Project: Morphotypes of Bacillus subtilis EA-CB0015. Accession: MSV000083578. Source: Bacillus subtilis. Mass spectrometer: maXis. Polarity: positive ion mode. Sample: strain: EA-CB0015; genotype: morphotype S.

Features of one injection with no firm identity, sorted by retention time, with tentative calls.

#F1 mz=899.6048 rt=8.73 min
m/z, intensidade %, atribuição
97.015, 3, 
119.085, 7, C9H11+
120.087, 4, 
195.003, 18, 
219.173, 100, C15H23O+
220.179, 16, 
259.172, 12, C17H23O2+
393.158, 8, C20H25O8+
493.265, 4, 
523.485, 5, C37H63O+
682.458, 6, 
731.490, 5, C46H67O7+ (C10H16O2 lost)
897.605, 4, 
899.606, 39, 
Best ion formula, uncertain: C56H83O9+. This ion alone may not settle the call. Estimated probability 0.76.

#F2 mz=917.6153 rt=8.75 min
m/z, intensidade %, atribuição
203.104, 4, 
259.168, 100, C17H23O2+
260.170, 21, 
415.172, 19, C30H23O2+
416.177, 4, 
471.234, 17, C34H31O2+
472.235, 5, 
527.297, 15, C31H43O7+
528.302, 6, 
563.226, 4, 
581.242, 4, C32H37O10+
619.297, 3, 
675.350, 3, 
731.409, 3, 
[M+H]+ of C56H84O10; best candidate, uncertain: CC(C)(C)c1cc(CCC(=O)OCC(CO)(COC(=O)CCc2cc(C(C)(C)C)c(O)c(C(C)(C)C)c2)COC(=O)CCc2cc(C(C)(C)C)c(O)c(C(C)(C)C)c2)cc(C(C)(C)C)c1O. This scan alone may not settle the call. Estimated probability 0.68.
Ranked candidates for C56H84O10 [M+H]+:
CC(C)(C)c1cc(CCC(=O)OCC(CO)(COC(=O)CCc2cc(C(C)(C)C)c(O)c(C(C)(C)C)c2)COC(=O)CCc2cc(C(C)(C)C)c(O)c(C(C)(C)C)c2)cc(C(C)(C)C)c1O, p=0.68
not listed, p=0.32

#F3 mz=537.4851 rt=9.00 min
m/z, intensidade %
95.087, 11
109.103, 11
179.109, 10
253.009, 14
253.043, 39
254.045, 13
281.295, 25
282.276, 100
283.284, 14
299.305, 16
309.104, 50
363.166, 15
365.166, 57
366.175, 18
Best ion formula, uncertain: C34H65O4+. This ion alone may not settle the call. Some main peaks are unassigned, so the spectrum may be mixed.

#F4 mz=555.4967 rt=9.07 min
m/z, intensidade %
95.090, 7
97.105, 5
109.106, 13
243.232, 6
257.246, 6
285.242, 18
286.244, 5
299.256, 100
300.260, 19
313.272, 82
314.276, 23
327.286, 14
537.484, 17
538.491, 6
Ion formula C34H67O5+; adduct and structure open.

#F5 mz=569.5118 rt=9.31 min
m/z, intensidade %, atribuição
95.092, 7, 
97.107, 7, 
109.104, 15, 
123.118, 6, C9H15+
137.134, 5, C10H17+
243.233, 8, C15H31O2+
299.257, 100, C18H35O3+
300.259, 19, 
313.272, 19, C19H37O3+
327.288, 67, C20H39O3+
328.292, 17, 
341.304, 4, C21H41O3+
551.503, 20, C35H67O4+ (H2O lost)
552.503, 8, 
Best ion formula, uncertain: C35H69O5+.

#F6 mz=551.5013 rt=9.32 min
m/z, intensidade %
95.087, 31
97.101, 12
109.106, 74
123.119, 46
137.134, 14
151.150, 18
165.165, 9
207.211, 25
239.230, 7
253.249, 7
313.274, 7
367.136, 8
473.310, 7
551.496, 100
Small ions: 165.165 C12H21+, 151.150 C11H19+, 137.134 C10H17+, 97.101 C7H13+.

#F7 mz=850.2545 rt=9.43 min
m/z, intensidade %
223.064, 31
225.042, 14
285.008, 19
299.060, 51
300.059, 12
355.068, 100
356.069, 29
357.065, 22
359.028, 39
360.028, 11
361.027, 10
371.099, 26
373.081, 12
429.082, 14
Likely siloxane background ion. Estimated probability 0.95.

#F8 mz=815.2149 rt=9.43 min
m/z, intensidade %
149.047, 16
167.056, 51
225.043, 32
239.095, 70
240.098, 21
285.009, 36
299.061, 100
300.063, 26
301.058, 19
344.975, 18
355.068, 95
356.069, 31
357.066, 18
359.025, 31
Likely siloxane background ion. Estimated probability 0.95.

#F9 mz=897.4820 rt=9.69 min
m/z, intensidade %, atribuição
107.054, 31, 
149.061, 13, C9H9O2+
163.112, 36, C11H15O+
205.119, 15, 
219.176, 15, C15H23O+
415.172, 22, 
471.235, 9, 
563.228, 100, C32H35O9+
564.229, 45, 
565.234, 9, 
619.289, 63, C36H43O9+
620.292, 28, 
675.350, 28, C40H51O9+
676.363, 14, 
Best ion formula, uncertain: C53H69O12+. Estimated probability 0.57.
Ranked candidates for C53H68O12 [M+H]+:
CC(C)(C)c1cc(CCC(=O)OCC(COC(=O)CCc2ccc(O)cc2)(COC(=O)CCc2ccc(O)cc2)COC(=O)CCc2cc(C(C)(C)C)c(O)c(C(C)(C)C)c2)ccc1O (in silico), p=0.14
not listed, p=0.86

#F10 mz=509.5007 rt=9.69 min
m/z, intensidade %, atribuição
219.208, 4, 
226.215, 23, C14H28NO+
227.210, 4, 
253.255, 16, C17H33O+
254.246, 100, C16H32NO+
255.248, 25, 
271.267, 10, 
281.295, 14, C18H37N2+
282.276, 81, 
283.282, 17, 
299.310, 6, 
300.310, 9, 
310.307, 17, 
507.250, 4, 
Tentatively N-[2-(tetradecanoylamino)ethyl]hexadecanamide, CCCCCCCCCCCCCCCC(=O)NCCNC(=O)CCCCCCCCCCCCC or a related isomer (C32H64N2O2, [M+H]+). This scan alone may not settle the call. Estimated probability 0.68.
Ranked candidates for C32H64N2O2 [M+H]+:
N-[2-(tetradecanoylamino)ethyl]hexadecanamide, CCCCCCCCCCCCCCCC(=O)NCCNC(=O)CCCCCCCCCCCCC, p=0.68
not listed, p=0.32

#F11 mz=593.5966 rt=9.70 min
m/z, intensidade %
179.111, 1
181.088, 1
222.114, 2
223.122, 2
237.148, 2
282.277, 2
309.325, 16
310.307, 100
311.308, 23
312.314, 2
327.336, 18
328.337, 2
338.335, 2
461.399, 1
Ion formula C38H77N2O2+; adduct and structure open.

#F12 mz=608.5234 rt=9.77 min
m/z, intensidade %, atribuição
149.098, 53, C10H13O+
167.106, 17, C10H15O2+
191.109, 45, C12H15O2+
201.164, 32, C15H21+
219.097, 24, 
229.159, 78, C16H21O+
247.168, 65, C16H23O2+
248.173, 22, 
275.164, 100, C17H23O3+
293.172, 40, 
517.464, 21, C34H61O3+ (C3H9NO2 lost)
518.459, 17, C33H60NO3+ (C4H10O2 lost)
569.374, 18, 
608.521, 22, precursor
C37H70NO5+; most likely C37H66O5 as [M+NH4]+. No structure assigned. Estimated probability 0.78.

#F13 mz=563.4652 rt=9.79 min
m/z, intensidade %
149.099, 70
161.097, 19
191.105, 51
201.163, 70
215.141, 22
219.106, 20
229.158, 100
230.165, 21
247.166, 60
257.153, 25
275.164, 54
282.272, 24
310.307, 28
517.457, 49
Ion formula C35H63O5+; adduct and structure open. This ion alone may not settle the call.

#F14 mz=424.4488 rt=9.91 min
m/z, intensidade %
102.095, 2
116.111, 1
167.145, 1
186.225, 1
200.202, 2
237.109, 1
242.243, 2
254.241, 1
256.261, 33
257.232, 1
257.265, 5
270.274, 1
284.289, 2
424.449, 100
Best ion formula, uncertain: C28H58NO+. This scan alone may not settle the call.

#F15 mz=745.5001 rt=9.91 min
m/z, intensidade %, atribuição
95.086, 3, C7H11+
134.106, 2, 
160.974, 2, 
195.002, 68, C3H9NaO6P+
196.003, 3, 
299.249, 5, 
327.278, 4, 
415.216, 2, 
489.271, 3, 
541.467, 2, 
551.503, 6, 
552.511, 5, 
607.493, 2, 
745.502, 100, precursor
C38H75NaO10P+; most likely C38H75O10P as [M+Na]+. No structure assigned. Class: Glycerophospholipids. Estimated probability 0.90.

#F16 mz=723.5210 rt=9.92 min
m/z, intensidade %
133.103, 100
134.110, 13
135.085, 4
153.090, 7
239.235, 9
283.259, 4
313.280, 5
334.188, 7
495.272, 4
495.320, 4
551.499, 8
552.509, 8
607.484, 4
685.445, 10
Best ion formula, uncertain: C38H76O10P+. This scan alone may not settle the call. Some main peaks are unassigned, so the spectrum may be mixed.

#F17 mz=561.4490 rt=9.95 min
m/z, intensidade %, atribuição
151.038, 14, C8H7O3+
179.107, 12, C11H15O2+
189.127, 13, C13H17O+
203.141, 13, 
207.101, 100, C12H15O3+
208.104, 19, 
209.117, 50, C12H17O3+
225.110, 14, 
231.137, 65, C15H19O2+
235.095, 19, C13H15O4+
237.112, 28, C13H17O4+
249.146, 15, 
291.157, 32, 
561.449, 15, precursor
C35H61O5+; most likely C35H60O5 as [M+H]+. No structure assigned. Estimated probability 0.80.

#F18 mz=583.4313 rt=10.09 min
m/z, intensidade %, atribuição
187.075, 100, 
188.071, 19, 
209.117, 38, 
237.111, 29, 
284.293, 28, 
285.240, 20, 
299.251, 17, 
326.274, 52, 
483.345, 66, C29H48NaO4+ (C6H12O lost)
484.354, 16, 
498.368, 35, 
499.353, 16, 
555.435, 30, C34H60NaO4+ (CO lost)
583.439, 86, precursor
Best ion formula, uncertain: C35H60NaO5+. This ion alone may not settle the call. Estimated probability 0.58.

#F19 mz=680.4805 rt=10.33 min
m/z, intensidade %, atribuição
383.137, 6, 
439.204, 21, C26H32O4P+
440.199, 10, C25H31NO4P+
495.212, 12, 
495.264, 100, C30H40O4P+ (C12H27N lost)
496.265, 29, 
551.327, 78, C34H48O4P+ (C8H19N lost)
552.332, 26, 
607.391, 44, C38H56O4P+ (C4H11N lost)
608.395, 25, 
609.393, 6, 
663.432, 10, 
663.463, 12, 
664.461, 9, 
Likely Tris(2,4-di-tert-butylphenyl)phosphate, CC(C)(C)c1ccc(OP(=O)(Oc2ccc(C(C)(C)C)cc2C(C)(C)C)Oc2ccc(C(C)(C)C)cc2C(C)(C)C)c(C(C)(C)C)c1 (C42H63O4P, [M+NH4]+). Class: Organic phosphoric acids and derivatives. Estimated probability 0.72.
Ranked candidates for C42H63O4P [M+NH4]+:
Tris(2,4-di-tert-butylphenyl)phosphate, CC(C)(C)c1ccc(OP(=O)(Oc2ccc(C(C)(C)C)cc2C(C)(C)C)Oc2ccc(C(C)(C)C)cc2C(C)(C)C)c(C(C)(C)C)c1, p=0.72
not listed, p=0.28

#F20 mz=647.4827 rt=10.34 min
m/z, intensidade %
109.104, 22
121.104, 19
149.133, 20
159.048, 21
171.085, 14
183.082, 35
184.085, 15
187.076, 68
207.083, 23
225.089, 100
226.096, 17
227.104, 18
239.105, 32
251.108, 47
Best ion formula, uncertain: C46H63O2+. This scan alone may not settle the call.

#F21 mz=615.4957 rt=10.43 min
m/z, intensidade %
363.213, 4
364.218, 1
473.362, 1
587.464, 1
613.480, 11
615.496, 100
Losses from the precursor: C2H4 to 587.464. Formula candidates: C34H67N2O7+ (100% of fragment height).

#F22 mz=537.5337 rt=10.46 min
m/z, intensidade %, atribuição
281.293, 13, 
282.216, 2, 
282.278, 100, C18H36NO+
283.283, 20, 
284.286, 2, 
299.302, 9, 
300.310, 3, 
Tentatively N-[2-(hexadecanoylamino)ethyl]hexadecanamide, CCCCCCCCCCCCCCCC(=O)NCCNC(=O)CCCCCCCCCCCCCCC or a related isomer (C34H68N2O2, [M+H]+). Class: Fatty Acyls. This scan alone may not settle the call. Estimated probability 0.59.
Ranked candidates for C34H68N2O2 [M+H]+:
N-[2-(hexadecanoylamino)ethyl]hexadecanamide, CCCCCCCCCCCCCCCC(=O)NCCNC(=O)CCCCCCCCCCCCCCC, p=0.59
not listed, p=0.41

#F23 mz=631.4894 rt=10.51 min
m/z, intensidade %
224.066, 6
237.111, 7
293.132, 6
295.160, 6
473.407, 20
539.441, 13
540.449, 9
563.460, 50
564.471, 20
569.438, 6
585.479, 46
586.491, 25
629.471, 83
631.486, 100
Formula candidates: C34H67N2O8+ (84% of fragment height).

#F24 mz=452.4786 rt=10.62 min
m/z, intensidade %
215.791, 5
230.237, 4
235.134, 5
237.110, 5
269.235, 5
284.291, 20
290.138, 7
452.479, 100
Best ion formula, uncertain: C30H62NO+. This scan alone may not settle the call.

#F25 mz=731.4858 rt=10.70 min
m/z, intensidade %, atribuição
165.159, 5, 
175.036, 16, 
176.994, 7, 
194.970, 8, C4H4O7P+
195.002, 100, C3H9NaO6P+
196.004, 10, 
299.055, 12, 
324.213, 5, 
364.144, 6, 
537.479, 7, 
537.509, 6, 
538.484, 8, 
731.482, 9, precursor
Best ion formula, uncertain: C37H73NaO10P+.

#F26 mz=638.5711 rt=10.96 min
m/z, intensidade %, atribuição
175.109, 9, 
179.107, 25, C11H15O2+
183.065, 13, C9H11O4+
189.158, 9, 
193.122, 100, C12H17O2+
194.124, 18, 
211.130, 9, 
221.116, 46, C13H17O3+
221.188, 11, 
239.129, 33, C13H19O4+
249.181, 17, 
267.194, 19, C16H27O3+
295.196, 9, 
519.472, 17, 
Best ion formula, uncertain: C39H76NO5+. This spectrum alone may not be enough to confirm it. Estimated probability 0.54.

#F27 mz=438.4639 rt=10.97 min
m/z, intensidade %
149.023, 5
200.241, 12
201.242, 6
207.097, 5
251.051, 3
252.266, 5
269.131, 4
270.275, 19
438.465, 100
Best ion formula, uncertain: C29H60NO+. This scan alone may not settle the call.

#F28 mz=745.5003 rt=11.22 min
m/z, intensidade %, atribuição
175.030, 11, 
176.064, 6, 
176.992, 7, C3H7NaO5P+
194.951, 5, 
195.004, 100, C3H9NaO6P+
196.988, 5, 
233.112, 5, 
255.117, 6, 
291.155, 6, 
301.085, 6, 
552.517, 11, 
573.482, 10, 
606.523, 17, 
745.509, 6, precursor
C38H75NaO10P+; most likely C38H75O10P as [M+Na]+. No structure assigned. Class: Glycerophospholipids. Estimated probability 0.75.

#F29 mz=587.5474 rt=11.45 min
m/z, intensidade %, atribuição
133.984, 2, 
221.094, 2, 
284.293, 25, C18H38NO+
285.301, 8, 
291.153, 2, 
305.120, 3, 
313.152, 2, 
323.147, 2, 
417.165, 2, 
556.509, 2, C35H67NNaO2+ (CH5N lost)
561.457, 2, 
584.149, 2, 
585.427, 2, 
587.546, 100, precursor
Best ion formula, uncertain: C36H72N2NaO2+. This ion alone may not settle the call. Estimated probability 0.74.
